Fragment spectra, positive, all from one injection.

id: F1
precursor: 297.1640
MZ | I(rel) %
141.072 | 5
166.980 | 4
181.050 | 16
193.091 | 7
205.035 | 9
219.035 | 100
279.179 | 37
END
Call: Composition C23H21+; not identified further. A better scan would help confirm this. Much of the strong signal is not assigned to this ion. It comes off at 877 s.

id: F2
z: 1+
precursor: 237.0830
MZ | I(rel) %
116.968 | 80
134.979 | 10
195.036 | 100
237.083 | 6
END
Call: Likely calcium adduct ion: CaC8H21O3S+. Estimated probability 0.93. It comes off at 877 s.

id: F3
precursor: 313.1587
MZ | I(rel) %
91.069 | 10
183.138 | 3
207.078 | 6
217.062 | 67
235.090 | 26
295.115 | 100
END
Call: Composition C23H21O+; not identified further. A better scan would help confirm this. Much of the strong signal is not assigned to this ion. It comes off at 881 s.

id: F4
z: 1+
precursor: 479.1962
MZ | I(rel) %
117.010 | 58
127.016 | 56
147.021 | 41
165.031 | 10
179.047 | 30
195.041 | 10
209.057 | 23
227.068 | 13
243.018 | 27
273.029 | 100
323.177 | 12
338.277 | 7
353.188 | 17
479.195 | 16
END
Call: Ion C21H37O8P2+, likely [M+H]+ of C21H36O8P2; structure open. Estimated probability 0.81. It comes off at 890 s.
Fragment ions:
- 127.016 C2H8O4P+
- 147.021 C5H8O3P+
- 165.031 C5H10O4P+
- 179.047 C6H12O4P+
- 195.041 C6H12O5P+
- 209.057 C7H14O5P+
- 243.018 C6H13O6P2+
- 273.029 C7H15O7P2+
- 323.177 C18H28O3P+
- 353.188 C19H30O4P+
- 479.195 C21H37O8P2+ (precursor)
Chance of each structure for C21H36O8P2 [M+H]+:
- COP(=O)(OC)OCC1(CO)COP(Oc2ccc(C(C)(C)C)cc2C(C)(C)C)OC1 (in silico), p=13%
- not listed, p=87%

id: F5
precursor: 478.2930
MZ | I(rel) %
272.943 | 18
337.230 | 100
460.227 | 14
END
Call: Tentative composition C23H45NO7P+. A better scan would help confirm this. Estimated probability 0.75. It comes off at 893 s.

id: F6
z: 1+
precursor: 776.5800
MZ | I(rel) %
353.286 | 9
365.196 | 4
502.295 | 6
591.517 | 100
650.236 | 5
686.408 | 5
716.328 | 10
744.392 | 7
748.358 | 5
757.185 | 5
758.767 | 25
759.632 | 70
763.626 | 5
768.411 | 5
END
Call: Tentative composition C42H83NO9P+. A better scan would help confirm this. It comes off at 896 s.

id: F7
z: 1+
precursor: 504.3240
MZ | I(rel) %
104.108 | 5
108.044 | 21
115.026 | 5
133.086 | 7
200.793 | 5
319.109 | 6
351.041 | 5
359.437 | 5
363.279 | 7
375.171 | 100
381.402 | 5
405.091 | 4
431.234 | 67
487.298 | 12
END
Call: Tentative composition C29H47NO4P+. Estimated probability 0.80. It comes off at 898 s.
Fragment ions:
- 319.109 C17H20O4P+
- 375.171 C21H28O4P+
- 431.234 C25H36O4P+ (loss of C4H11N)
- 487.298 C29H44O4P+ (loss of NH3)

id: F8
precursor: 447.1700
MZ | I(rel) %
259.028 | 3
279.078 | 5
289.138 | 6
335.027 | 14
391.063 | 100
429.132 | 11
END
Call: Ion C21H27N4O5S+, likely [M+H]+ of C21H26N4O5S; structure open. Much of the strong signal is not assigned to this ion. It comes off at 902 s.

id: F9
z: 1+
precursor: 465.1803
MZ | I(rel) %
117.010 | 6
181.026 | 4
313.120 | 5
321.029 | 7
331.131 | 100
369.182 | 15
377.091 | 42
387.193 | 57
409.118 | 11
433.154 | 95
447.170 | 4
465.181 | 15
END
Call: Tentative composition C21H29N4O6S+. This ion alone may not settle the call. Estimated probability 0.67. It comes off at 904 s.
Fragment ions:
- 313.120 C14H21N2O4S+
- 321.029 C12H9N4O5S+
- 377.091 C16H17N4O5S+ (loss of C5H12O)
- 387.193 C21H27N2O5+ (loss of H2N2OS)
- 409.118 C17H21N4O6S+ (loss of C4H8)
- 433.154 C20H25N4O5S+ (loss of CH4O)
- 447.170 C21H27N4O5S+ (loss of H2O)
- 465.181 C21H29N4O6S+ (precursor)

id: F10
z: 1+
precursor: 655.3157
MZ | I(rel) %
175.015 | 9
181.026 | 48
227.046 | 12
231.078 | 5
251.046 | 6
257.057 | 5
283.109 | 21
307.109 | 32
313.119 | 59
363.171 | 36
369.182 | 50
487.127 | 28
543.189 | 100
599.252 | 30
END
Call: Mass differences fit C4H8 to 599.252. Formula candidates: C40H44N2NaO5+ (score 0.24, explains 95%); C33H53O9P2+ (score 0.10, explains 96%). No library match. It comes off at 908 s.

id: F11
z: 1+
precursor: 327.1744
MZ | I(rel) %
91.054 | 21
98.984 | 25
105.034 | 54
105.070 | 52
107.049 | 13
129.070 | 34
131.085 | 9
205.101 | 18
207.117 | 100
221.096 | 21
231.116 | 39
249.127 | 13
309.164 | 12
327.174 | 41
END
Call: Ion C24H23O+, likely [M+H]+ of C24H22O; structure open. Estimated probability 0.84. It comes off at 912 s.
Fragment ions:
- 91.054 C7H7+
- 105.034 C7H5O+
- 105.070 C8H9+
- 107.049 C7H7O+
- 129.070 C10H9+
- 131.085 C10H11+
- 205.101 C16H13+
- 207.117 C16H15+
- 221.096 C16H13O+
- 231.116 C18H15+ (loss of C6H8O)
- 249.127 C18H17O+ (loss of C6H6)
- 309.164 C24H21+ (loss of H2O)
- 327.174 C24H23O+ (precursor)

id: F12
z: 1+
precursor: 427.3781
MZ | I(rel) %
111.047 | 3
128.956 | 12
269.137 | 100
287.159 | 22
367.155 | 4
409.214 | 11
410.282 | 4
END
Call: Composition C26H51O4+; not identified further. A better scan would help confirm this. Much of the strong signal is not assigned to this ion. It comes off at 918 s.

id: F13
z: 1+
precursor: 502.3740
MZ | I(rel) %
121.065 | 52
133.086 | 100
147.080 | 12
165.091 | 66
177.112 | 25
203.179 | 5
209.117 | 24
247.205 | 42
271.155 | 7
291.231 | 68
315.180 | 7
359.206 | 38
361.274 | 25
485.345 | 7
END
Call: [M+NH4]+ of C27H48O7; a weak lead is CCCCCCCCCc1ccc(OCCOCCOCCOCCOCCOCCO)cc1 or something close to it. Class: Benzene and substituted derivatives. Estimated probability 0.51. It comes off at 920 s.
Fragment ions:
- 121.065 C8H9O+
- 147.080 C10H11O+
- 165.091 C10H13O2+
- 203.179 C15H23+
- 209.117 C12H17O3+
- 247.205 C17H27O+
- 271.155 C14H23O5+
- 315.180 C16H27O6+
- 359.206 C18H31O7+
- 485.345 C27H49O7+ (loss of NH3)
Chance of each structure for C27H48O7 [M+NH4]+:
- CCCCCCCCCc1ccc(OCCOCCOCCOCCOCCOCCO)cc1, p=27%
- CCCCCCC(C)(C)c1ccc(OCCOCCOCCOCCOCCOCCO)cc1, p=27%
- CCC(C)CCC(CC)c1ccc(OCCOCCOCCOCCOCCOCCO)cc1, p=4%
- not listed, p=42%

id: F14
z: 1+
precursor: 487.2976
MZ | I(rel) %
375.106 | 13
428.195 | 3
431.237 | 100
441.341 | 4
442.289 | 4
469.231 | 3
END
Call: Ion C29H44O4P+, likely [M+H]+ of C29H43O4P; structure open. Class: Organic phosphoric acids and derivatives. A better scan would help confirm this. Estimated probability 0.88. It comes off at 930 s.
Fragment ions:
- 431.237 C25H36O4P+ (loss of C4H8)
Chance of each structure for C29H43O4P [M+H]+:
- CC(C)(C)c1cc2c(c(C(C)(C)C)c1)OP(=O)(O)Oc1c(cc(C(C)(C)C)cc1C(C)(C)C)C2, p=43%
- CC(C)(C)c1ccc2c(C(C)(C)C)c1Cc1c(C(C)(C)C)ccc(c1C(C)(C)C)OP(=O)(O)O2, p=3%
- COP1(=O)Oc2c(cc(C(C)(C)C)cc2C(C)(C)C)-c2cc(C(C)(C)C)cc(C(C)(C)C)c2O1, p=3%
- CC(C)(C)c1cc2c(c(C(C)(C)C)c1)Cc1c(cc(C(C)(C)C)cc1C(C)(C)C)OP(=O)(O)O2, p=3%
- not listed, p=48%

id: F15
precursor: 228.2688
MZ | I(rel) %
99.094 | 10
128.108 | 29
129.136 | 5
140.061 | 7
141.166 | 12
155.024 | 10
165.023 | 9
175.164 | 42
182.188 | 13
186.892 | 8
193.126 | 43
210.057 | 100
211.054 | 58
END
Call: Tentative composition C15H34N+. Much of the strong signal is not assigned to this ion. It comes off at 934 s.

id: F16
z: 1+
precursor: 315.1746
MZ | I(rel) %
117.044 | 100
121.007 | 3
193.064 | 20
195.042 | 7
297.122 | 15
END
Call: Formula candidates: C15H27N2O3S+ (score 0.09, explains 70%). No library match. It comes off at 935 s.

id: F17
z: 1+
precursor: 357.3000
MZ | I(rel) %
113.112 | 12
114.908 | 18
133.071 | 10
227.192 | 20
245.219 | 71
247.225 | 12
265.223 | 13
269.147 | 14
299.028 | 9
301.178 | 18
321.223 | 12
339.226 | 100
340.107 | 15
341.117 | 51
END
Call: Composition C21H41O4+; not identified further. A better scan would help confirm this. Much of the strong signal is not assigned to this ion. It comes off at 937 s.

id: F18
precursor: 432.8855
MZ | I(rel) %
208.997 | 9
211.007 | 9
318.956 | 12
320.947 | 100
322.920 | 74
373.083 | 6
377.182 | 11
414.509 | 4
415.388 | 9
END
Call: Reads as inorganic or metal-containing ion. A better scan would help confirm this. Estimated probability 0.78. It comes off at 938 s.

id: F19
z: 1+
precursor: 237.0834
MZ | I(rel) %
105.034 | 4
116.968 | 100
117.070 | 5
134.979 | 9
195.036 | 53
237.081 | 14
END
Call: Likely calcium adduct ion: CaC8H21O3S+. Estimated probability 0.93. It comes off at 939 s.

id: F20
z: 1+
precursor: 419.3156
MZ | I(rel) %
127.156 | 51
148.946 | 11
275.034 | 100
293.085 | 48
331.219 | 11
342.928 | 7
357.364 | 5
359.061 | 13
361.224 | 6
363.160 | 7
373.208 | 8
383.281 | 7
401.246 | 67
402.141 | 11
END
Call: Tentative composition C26H43O4+. A better scan would help confirm this. Much of the strong signal is not assigned to this ion. It comes off at 949 s.

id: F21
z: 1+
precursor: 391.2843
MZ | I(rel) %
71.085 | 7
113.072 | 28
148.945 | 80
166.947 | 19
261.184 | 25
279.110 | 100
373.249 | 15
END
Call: Tentative composition C24H39O4+. Much of the strong signal is not assigned to this ion. It comes off at 952 s.

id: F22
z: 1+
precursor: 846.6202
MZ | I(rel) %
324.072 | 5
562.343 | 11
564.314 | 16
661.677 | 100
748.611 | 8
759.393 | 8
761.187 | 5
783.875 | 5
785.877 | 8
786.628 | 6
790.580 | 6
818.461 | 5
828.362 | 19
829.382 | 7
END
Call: A weak lead: PS 40:1, C46H88NO10P, [M+H]+. A better scan would help confirm this. Estimated probability 0.64. It comes off at 954 s.
Fragment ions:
- 748.611 C45H82NO7+ (loss of CH7O3P)

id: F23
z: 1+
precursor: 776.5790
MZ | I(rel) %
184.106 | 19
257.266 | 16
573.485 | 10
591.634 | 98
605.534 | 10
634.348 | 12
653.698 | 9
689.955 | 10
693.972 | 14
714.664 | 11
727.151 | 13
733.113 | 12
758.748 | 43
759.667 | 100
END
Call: Tentative composition C42H83NO9P+. A better scan would help confirm this. It comes off at 956 s.

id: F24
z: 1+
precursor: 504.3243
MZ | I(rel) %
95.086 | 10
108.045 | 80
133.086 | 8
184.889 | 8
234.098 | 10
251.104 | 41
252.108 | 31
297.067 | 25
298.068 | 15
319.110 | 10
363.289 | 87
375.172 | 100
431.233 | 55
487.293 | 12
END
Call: Tentative composition C29H47NO4P+. A better scan would help confirm this. Estimated probability 0.72. It comes off at 959 s.
Fragment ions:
- 95.086 C7H11+
- 319.110 C17H20O4P+
- 375.172 C21H28O4P+
- 431.233 C25H36O4P+ (loss of C4H11N)

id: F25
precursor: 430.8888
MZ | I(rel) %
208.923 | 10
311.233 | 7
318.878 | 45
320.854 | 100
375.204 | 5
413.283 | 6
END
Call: Reads as inorganic or metal-containing ion. A better scan would help confirm this. Estimated probability 0.78. It comes off at 963 s.

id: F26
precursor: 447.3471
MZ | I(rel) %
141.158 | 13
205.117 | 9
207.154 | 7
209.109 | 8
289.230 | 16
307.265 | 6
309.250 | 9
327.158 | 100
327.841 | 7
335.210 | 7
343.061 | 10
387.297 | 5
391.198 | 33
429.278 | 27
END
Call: Tentative composition C28H47O4+. Much of the strong signal is not assigned to this ion. It comes off at 966 s.

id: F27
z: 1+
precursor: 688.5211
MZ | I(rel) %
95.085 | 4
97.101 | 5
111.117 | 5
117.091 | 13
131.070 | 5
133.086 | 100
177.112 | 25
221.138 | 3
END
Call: [M+NH4]+ of C34H70O12; a weak lead is CCCCCCCCCCCCOCCOCCOCCOCCOCCOCCOCCOCCOCCOCCOCCO or something close to it. Class: Organooxygen compounds. Estimated probability 0.68. It comes off at 966 s.
Fragment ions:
- 95.085 C7H11+
- 97.101 C7H13+
- 111.117 C8H15+
- 117.091 C6H13O2+
- 131.070 C6H11O3+
- 133.086 C6H13O3+
- 177.112 C8H17O4+
Chance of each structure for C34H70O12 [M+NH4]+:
- CCCCCCCCCCCCOCCOCCOCCOCCOCCOCCOCCOCCOCCOCCOCCO, p=68%
- not listed, p=32%

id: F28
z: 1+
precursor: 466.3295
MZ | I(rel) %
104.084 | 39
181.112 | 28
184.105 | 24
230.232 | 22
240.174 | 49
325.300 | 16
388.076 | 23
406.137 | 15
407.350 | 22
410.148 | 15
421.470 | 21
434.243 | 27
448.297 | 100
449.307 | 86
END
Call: Composition C23H49NO6P+; not identified further. A better scan would help confirm this. It comes off at 983 s.

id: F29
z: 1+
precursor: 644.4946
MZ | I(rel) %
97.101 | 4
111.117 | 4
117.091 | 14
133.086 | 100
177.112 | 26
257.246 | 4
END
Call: [M+NH4]+ of C32H66O11; a weak lead is CCCCCCCCCCCCOCCOCCOCCOCCOCCOCCOCCOCCOCCOCCO or something close to it. Class: Organooxygen compounds. Estimated probability 0.70. It comes off at 983 s.
Fragment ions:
- 97.101 C7H13+
- 117.091 C6H13O2+
- 133.086 C6H13O3+
- 177.112 C8H17O4+
- 257.246 C16H33O2+
Chance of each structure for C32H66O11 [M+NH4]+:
- CCCCCCCCCCCCOCCOCCOCCOCCOCCOCCOCCOCCOCCOCCO, p=70%
- not listed, p=30%

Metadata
Organism or sample type: Homo sapiens
Acquired on: LTQ Orbitrap Velos
Preparation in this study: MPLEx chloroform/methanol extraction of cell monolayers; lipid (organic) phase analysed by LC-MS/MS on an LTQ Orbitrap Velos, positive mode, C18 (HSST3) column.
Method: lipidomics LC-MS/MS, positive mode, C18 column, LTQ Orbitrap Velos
Treatment: pandemic H1N1 influenza virus (Cal04)
Extract: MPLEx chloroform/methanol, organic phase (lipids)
Time: 12 h
Strain: Calu-3
Material: cultured lung cells, lipid extract
Dataset: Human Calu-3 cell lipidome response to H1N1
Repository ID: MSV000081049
